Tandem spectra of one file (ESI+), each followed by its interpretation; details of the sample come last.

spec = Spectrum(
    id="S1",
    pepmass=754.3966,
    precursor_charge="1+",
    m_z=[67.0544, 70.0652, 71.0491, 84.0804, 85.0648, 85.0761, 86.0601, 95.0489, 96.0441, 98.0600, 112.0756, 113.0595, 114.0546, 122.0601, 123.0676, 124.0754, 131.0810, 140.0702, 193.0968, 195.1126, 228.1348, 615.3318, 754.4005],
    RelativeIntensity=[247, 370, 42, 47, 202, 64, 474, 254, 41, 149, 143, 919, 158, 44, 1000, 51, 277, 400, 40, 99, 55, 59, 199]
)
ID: Fragments with one fitting formula: 140.0702 C7H10NO2+, 131.0810 C5H11N2O2+, 113.0595 C6H9O2+, 95.0489 C6H7O+, 86.0601 C4H8NO+, 85.0648 C5H9O+, 70.0652 C4H8N+, 67.0544 C5H7+. Possible markers: 70.0652 (proline immonium). Retention 146 s.

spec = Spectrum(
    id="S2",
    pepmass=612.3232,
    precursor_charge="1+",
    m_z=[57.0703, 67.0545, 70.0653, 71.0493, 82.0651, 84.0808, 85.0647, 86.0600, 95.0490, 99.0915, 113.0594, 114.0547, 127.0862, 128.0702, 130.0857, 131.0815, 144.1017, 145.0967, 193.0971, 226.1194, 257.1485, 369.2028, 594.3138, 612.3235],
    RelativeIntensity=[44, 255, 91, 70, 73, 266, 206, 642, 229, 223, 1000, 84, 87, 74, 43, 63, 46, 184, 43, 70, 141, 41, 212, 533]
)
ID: Losses from the precursor: H2O to 594.3138. Fragments with one fitting formula: 145.0967 C6H13N2O2+, 113.0594 C6H9O2+, 99.0915 C5H11N2+, 95.0490 C6H7O+, 86.0600 C4H8NO+, 85.0647 C5H9O+, 84.0808 C5H10N+, 67.0545 C5H7+. Possible markers: 84.0808 (lysine or pipecolate immonium). Formula candidates: C28H46N5O10+ (100% of fragment height). Retention 146 s.

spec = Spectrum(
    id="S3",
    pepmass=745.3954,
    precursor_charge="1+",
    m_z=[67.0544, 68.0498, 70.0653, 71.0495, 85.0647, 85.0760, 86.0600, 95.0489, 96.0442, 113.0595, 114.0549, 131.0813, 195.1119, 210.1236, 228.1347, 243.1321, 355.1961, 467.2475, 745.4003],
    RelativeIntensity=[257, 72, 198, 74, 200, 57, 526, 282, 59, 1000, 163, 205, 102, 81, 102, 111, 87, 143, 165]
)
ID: Assigned ions: 113.0595 C6H9O2+, 95.0489 C6H7O+, 86.0600 C4H8NO+. [M+H]+ of C33H56N6O13; a weak lead is CC(=CC(=O)N(O)CCCC(N)C(=O)OCCC(C)=CC(=O)N(O)CCCC(N)C(=O)OCCC(C)=CC(=O)N(O)CCCC(N)C(=O)O)CCO or something close to it. Likely class: Carboxylic acids and derivatives. Retention 148 s.
Structure candidates for C33H56N6O13 [M+H]+, most likely first: CC(=CC(=O)N(O)CCCC(N)C(=O)OCCC(C)=CC(=O)N(O)CCCC(N)C(=O)OCCC(C)=CC(=O)N(O)CCCC(N)C(=O)O)CCO: 0.23 | Des(diserylglycyl)ferrirhodin, CC(=CC(=O)N(O)CCCC(N)C(O)=NC(CCCN(O)C(=O)C=C(C)CCO)C(O)=NC(CCCN(O)C(=O)C=C(C)CCO)C(=O)O)CCO: 0.07 | other: 0.70

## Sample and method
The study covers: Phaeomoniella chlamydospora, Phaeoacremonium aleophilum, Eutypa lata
Instrument: Q Exactive
Material: fungal culture extract
Project: Fungal Siderophores
MassIVE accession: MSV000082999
